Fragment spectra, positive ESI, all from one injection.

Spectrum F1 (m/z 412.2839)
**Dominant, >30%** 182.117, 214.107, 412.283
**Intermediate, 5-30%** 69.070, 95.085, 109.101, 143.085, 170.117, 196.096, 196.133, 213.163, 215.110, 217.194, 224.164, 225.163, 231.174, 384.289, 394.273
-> Ion formula C26H38NO3+; adduct and structure open. Confidence 0.99. Elutes at 453 s.
Assigned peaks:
  69.070: C5H9+
  95.085: C7H11+
  109.101: C8H13+
  143.085: C11H11+
  170.117: C9H16NO2+
  182.117: C10H16NO2+
  196.096: C10H14NO3+
  196.133: C11H18NO2+
  213.163: C16H21+
  217.194: C16H25+
  224.164: C13H22NO2+
  225.163: C17H21+
  231.174: C16H23O+
  384.289: C25H38NO2+
  394.273: C26H36NO2+
  412.283: C26H38NO3+ precursor

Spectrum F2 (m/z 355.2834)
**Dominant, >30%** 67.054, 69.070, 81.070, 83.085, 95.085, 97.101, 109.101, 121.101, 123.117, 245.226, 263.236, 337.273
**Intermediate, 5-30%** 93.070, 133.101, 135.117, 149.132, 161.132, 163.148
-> Likely formula C21H38O4 ([M+H]+, ion C21H39O4+). Confidence 0.97. Elutes at 451 s.
Assigned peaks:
  67.054: C5H7+
  69.070: C5H9+
  81.070: C6H9+
  83.085: C6H11+
  93.070: C7H9+
  95.085: C7H11+
  97.101: C7H13+
  109.101: C8H13+
  121.101: C9H13+
  123.117: C9H15+
  133.101: C10H13+
  135.117: C10H15+
  149.132: C11H17+
  161.132: C12H17+
  163.148: C12H19+
  245.226: C18H29+
  263.236: C18H31O+
  337.273: C21H37O3+

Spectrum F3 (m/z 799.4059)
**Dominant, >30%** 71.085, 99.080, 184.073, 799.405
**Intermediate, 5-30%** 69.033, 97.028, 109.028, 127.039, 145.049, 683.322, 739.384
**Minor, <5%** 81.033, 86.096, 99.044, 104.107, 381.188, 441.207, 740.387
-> Precursor loses C2H4O2 to 739.384. Fragments with one fitting formula: 145.049 C6H9O4+, 127.039 C6H7O3+, 109.028 C6H5O2+, 104.107 C5H14NO+, 99.080 C6H11O+, 99.044 C5H7O2+, 97.028 C5H5O2+, 86.096 C5H12N+, 81.033 C5H5O+, 71.085 C5H11+, 69.033 C4H5O+. Elutes at 468 s.

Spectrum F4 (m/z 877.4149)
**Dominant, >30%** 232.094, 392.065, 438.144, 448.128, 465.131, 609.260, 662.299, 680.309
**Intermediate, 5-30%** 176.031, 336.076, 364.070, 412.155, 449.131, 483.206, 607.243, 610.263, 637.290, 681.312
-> Not annotated. Elutes at 469 s.

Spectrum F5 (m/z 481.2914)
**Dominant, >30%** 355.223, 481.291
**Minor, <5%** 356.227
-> Likely formula C28H42O5 ([M+Na]+, ion C28H42NaO5+). Likely class: Prenol lipids. Confidence 0.84. Elutes at 455 s.
Assigned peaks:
  355.223: C21H32NaO3+
  481.291: C28H42NaO5+ precursor
Ranked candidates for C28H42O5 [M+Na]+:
  Chaxine B, CC(C)C(C)C=CC(C)C1CCC2C(=CC(=O)OC3(C)CCC(O)CC3=O)C(=O)CCC21C (0.30)
  CC(C)C(C)C=CC(C)C1CCC2C(=CC(=O)OC3CCC(C)(O)C(=O)C3)C(=O)CCC21C (0.05)
  something else (0.65)

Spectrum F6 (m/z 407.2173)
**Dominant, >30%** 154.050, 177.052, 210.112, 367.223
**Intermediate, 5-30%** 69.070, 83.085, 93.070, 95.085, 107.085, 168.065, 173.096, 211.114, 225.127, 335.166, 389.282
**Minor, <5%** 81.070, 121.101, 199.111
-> Tentative composition C24H32NaO4+. Another ion of the same compound would help confirm this. Much of the strong signal is not assigned to this ion. Elutes at 454 s.

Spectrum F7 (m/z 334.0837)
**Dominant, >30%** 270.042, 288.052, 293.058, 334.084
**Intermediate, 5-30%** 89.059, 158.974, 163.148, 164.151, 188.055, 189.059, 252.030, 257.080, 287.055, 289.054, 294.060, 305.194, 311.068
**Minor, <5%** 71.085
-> Fragments with one fitting formula: 89.059 C4H9O2+. Elutes at 451 s.

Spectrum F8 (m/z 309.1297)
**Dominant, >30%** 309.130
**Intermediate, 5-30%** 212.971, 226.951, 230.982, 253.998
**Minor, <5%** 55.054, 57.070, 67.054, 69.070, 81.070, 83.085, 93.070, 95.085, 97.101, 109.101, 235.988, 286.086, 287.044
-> Tentative composition C14H22NaO6+. A better scan would help confirm this. Elutes at 446 s.

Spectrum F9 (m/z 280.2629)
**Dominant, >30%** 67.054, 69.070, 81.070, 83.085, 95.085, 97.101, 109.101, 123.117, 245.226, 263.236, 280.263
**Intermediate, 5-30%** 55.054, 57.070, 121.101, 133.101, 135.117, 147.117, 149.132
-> A weak lead: FA 18:2 amide, C18H33NO, [M+H]+. Confidence 0.66. Elutes at 448 s.
Assigned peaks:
  55.054: C4H7+
  57.070: C4H9+
  67.054: C5H7+
  69.070: C5H9+
  81.070: C6H9+
  83.085: C6H11+
  95.085: C7H11+
  97.101: C7H13+
  109.101: C8H13+
  121.101: C9H13+
  123.117: C9H15+
  133.101: C10H13+
  135.117: C10H15+
  147.117: C11H15+
  149.132: C11H17+
  245.226: C18H29+
  263.236: C18H31O+
  280.263: C18H34NO+ precursor

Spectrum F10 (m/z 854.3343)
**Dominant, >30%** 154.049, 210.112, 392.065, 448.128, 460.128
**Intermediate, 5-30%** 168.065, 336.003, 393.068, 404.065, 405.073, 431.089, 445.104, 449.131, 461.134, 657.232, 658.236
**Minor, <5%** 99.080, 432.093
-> Fragments with one fitting formula: 168.065 C8H10NO3+, 154.049 C7H8NO3+. Elutes at 469 s.

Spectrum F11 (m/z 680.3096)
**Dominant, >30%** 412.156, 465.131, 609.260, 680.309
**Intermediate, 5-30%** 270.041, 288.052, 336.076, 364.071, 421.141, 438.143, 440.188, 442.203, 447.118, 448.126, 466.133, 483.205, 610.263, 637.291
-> No confident match or formula. Elutes at 459 s.

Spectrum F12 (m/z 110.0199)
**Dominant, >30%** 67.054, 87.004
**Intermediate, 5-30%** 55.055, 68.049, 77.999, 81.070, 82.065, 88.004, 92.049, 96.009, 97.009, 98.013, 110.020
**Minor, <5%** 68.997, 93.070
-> Probably not a sample metabolite as such: magnesium adduct ion, MgC2H4N3O+. A better scan would help confirm this. Confidence 0.89. Elutes at 450 s.

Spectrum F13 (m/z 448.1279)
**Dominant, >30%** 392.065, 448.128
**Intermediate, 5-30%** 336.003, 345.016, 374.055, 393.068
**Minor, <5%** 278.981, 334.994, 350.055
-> Likely metal adduct ion. Confidence 0.50. Elutes at 462 s.

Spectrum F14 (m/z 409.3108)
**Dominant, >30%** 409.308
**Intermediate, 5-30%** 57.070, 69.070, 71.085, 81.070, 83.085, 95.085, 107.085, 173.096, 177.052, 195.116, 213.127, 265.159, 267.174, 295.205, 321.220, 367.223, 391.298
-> Tentative composition C28H41O2+. A better scan would help confirm this. Confidence 0.57. Elutes at 461 s.
Assigned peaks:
  57.070: C4H9+
  69.070: C5H9+
  71.085: C5H11+
  81.070: C6H9+
  83.085: C6H11+
  95.085: C7H11+
  107.085: C8H11+
  173.096: C12H13O+
  195.116: C15H15+
  213.127: C15H17O+
  265.159: C19H21O+
  267.174: C19H23O+
  295.205: C21H27O+
  321.220: C23H29O+
  391.298: C28H39O+
  409.308: C28H41O2+ precursor

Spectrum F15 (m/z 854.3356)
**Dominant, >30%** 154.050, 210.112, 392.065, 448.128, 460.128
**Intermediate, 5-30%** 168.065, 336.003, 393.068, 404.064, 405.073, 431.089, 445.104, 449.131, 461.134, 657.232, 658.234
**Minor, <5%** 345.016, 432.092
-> Fragments with one fitting formula: 168.065 C8H10NO3+, 154.050 C7H8NO3+. Elutes at 457 s.

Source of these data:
Organism or sample type: Alternaria
Mass spectrometer: Q Exactive
Time: 3 weeks
Material: fungal culture extract
Extract: ethyl acetate
Method: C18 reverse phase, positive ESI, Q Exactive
Title: Chemical and Genetic Fungal Diversity
